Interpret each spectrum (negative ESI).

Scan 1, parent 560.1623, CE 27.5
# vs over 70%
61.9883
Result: Formula: undetermined. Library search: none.

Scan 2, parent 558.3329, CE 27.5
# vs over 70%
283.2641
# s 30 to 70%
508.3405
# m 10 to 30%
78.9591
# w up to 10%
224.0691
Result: Probably LPC 18:0, C26H54NO7P, as [M+Cl]-. Confidence 0.86.
Peaks:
  283.2641 = C18H35O2-

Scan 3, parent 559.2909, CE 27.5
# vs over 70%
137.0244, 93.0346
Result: Tentative composition C31H43O9-. Confidence 0.53.
Peaks:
  137.0244 = C7H5O3-
  93.0346 = C6H5O-

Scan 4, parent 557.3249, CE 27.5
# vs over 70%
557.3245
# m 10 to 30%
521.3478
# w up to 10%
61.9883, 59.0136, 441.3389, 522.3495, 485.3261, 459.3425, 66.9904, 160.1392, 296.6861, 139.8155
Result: Precursor loses HCl to 521.3478. Low-mass fragments fit 59.0136 C2H3O2-. Formula: undetermined. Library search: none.

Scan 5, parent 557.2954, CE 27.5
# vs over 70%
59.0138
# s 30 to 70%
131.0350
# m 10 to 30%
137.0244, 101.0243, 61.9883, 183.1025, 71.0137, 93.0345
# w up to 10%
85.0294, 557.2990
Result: Tentative composition C28H45O11-. The call may need more than this one scan. Confidence 0.54.
Peaks:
  557.2990 = precursor
  183.1025 = C10H15O3-
  137.0244 = C7H5O3-
  131.0350 = C5H7O4-
  101.0243 = C4H5O3-
  93.0345 = C6H5O-
  85.0294 = C4H5O2-
  71.0137 = C3H3O2-
  59.0138 = C2H3O2-

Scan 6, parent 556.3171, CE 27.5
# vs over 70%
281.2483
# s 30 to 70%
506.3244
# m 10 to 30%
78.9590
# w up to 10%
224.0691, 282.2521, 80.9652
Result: Tentatively the lipid LPC 18:1 (C26H52NO7P, [M+Cl]-). Confidence 0.57.
Peaks:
  506.3244 = C25H49NO7P- (CH3Cl lost)
  281.2483 = C18H33O2-

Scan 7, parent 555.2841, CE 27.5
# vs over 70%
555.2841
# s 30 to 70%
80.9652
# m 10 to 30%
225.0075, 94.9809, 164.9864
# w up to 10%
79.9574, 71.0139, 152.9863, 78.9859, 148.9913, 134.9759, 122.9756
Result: Tentatively the lipid SQMG 16:0 (C25H48O11S, [M-H]-). Confidence 0.62.
Peaks:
  555.2841 = precursor
  225.0075 = C6H9O7S-
  164.9864 = C4H5O5S-
  152.9863 = C3H5O5S-
  148.9913 = C4H5O4S-
  134.9759 = C3H3O4S-
  122.9756 = C2H3O4S-
  94.9809 = CH3O3S-
  80.9652 = HO3S-
  78.9859 = CH3O2S-
  71.0139 = C3H3O2-

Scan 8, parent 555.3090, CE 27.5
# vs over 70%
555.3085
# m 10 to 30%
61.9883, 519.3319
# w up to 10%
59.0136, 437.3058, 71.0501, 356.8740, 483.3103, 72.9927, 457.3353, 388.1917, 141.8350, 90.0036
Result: Precursor loses HCl to 519.3319. Low-mass fragments fit 72.9927 C2HO3-, 71.0501 C4H7O-, 59.0136 C2H3O2-. Formula: undetermined. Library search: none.

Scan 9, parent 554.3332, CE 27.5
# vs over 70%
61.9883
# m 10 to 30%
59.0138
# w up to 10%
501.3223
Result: Low-mass fragments fit 59.0138 C2H3O2-. Candidate ion formulas, none certain: C29H48NO9- (score 0.86, explains 73%). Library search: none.

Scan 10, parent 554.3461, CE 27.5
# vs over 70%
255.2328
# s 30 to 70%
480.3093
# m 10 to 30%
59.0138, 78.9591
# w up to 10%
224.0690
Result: Probably LPC 16:0, C24H50NO7P, as [M+CH3COO]-. Confidence 0.76.
Peaks:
  480.3093 = C23H47NO7P- (C3H6O2 lost)
  255.2328 = C16H31O2-
  224.0690 = C7H15NO5P-
  78.9591 = O3P-
  59.0138 = C2H3O2-

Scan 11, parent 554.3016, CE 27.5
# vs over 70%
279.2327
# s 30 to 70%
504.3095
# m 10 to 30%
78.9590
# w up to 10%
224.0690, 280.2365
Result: Probably LPC 18:2, C26H50NO7P, as [M+Cl]-. Confidence 0.71.
Peaks:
  279.2327 = C18H31O2-

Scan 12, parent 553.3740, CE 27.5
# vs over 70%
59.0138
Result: Tentative composition C31H53O8-. Confidence 0.81.
Peaks:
  59.0138 = C2H3O2-

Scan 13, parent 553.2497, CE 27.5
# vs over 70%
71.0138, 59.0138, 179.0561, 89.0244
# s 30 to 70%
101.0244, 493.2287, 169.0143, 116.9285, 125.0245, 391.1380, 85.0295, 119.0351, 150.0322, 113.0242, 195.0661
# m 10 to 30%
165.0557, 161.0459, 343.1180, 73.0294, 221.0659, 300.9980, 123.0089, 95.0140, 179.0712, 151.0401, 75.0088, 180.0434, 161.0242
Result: Ion C24H41O14-, likely [M+CH3COO]- of C22H38O12; structure open. Confidence 0.84.
Peaks:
  493.2287 = C22H37O12- (C2H4O2 lost)
  195.0661 = C10H11O4-
  180.0434 = C9H8O4-•
  179.0712 = C10H11O3-
  179.0561 = C6H11O6-
  169.0143 = C7H5O5-
  165.0557 = C9H9O3-
  161.0459 = C6H9O5-
  161.0242 = C9H5O3-
  151.0401 = C8H7O3-
  150.0322 = C8H6O3-•
  125.0245 = C6H5O3-
  119.0351 = C4H7O4-
  113.0242 = C5H5O3-
  101.0244 = C4H5O3-
  95.0140 = C5H3O2-
  89.0244 = C3H5O3-
  85.0295 = C4H5O2-
  75.0088 = C2H3O3-
  73.0294 = C3H5O2-
  71.0138 = C3H3O2-
  59.0138 = C2H3O2-

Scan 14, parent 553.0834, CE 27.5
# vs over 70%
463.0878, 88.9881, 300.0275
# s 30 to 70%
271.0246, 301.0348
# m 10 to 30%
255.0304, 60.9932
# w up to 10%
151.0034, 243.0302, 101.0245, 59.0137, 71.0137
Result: Ion C23H21O16-, likely [M-H]- of C23H22O16; structure open. Confidence 0.73.
Peaks:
  463.0878 = C21H19O12- (C2H2O4 lost)
  300.0275 = C15H8O7-•
  243.0302 = C13H7O5-
  101.0245 = C4H5O3-
  88.9881 = C2HO4-
  71.0137 = C3H3O2-
  60.9932 = CHO3-
  59.0137 = C2H3O2-

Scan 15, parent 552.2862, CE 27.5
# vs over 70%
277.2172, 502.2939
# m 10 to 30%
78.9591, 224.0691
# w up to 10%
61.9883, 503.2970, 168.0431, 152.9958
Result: Tentatively the lipid LPC 18:3 (C26H48NO7P, [M+Cl]-). Confidence 0.60.
Peaks:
  277.2172 = C18H29O2-

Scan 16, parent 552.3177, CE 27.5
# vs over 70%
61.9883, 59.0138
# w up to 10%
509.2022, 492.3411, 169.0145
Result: Tentative composition C29H46NO9-. Confidence 0.68.
Peaks:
  169.0145 = C7H5O5-
  59.0138 = C2H3O2-

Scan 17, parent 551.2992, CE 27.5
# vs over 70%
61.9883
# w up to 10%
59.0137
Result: Low-mass fragments fit 59.0137 C2H3O2-. Formula: undetermined. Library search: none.

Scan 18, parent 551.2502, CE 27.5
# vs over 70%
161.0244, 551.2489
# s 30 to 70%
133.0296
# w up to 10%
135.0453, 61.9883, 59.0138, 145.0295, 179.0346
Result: Ion C28H39O11-, likely [M-H]- of C28H40O11; structure open. Class: Prenol lipids. Confidence 0.83.
Peaks:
  551.2489 = precursor
  179.0346 = C9H7O4-
  161.0244 = C9H5O3-
  145.0295 = C9H5O2-
  135.0453 = C8H7O2-
  133.0296 = C8H5O2-
  59.0138 = C2H3O2-

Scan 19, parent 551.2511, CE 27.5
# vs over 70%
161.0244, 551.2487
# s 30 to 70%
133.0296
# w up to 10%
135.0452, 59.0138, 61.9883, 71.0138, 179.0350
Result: Ion C28H39O11-, likely [M-H]- of C28H40O11; structure open. Class: Prenol lipids. Confidence 0.83.
Peaks:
  551.2487 = precursor
  179.0350 = C9H7O4-
  161.0244 = C9H5O3-
  135.0452 = C8H7O2-
  133.0296 = C8H5O2-
  71.0138 = C3H3O2-
  59.0138 = C2H3O2-

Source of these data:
Study organism: Rosa multiflora
Instrument: Q Exactive
Data set: Reference metabolome of Rosa multiflora, several tissues, redundant spectra removed
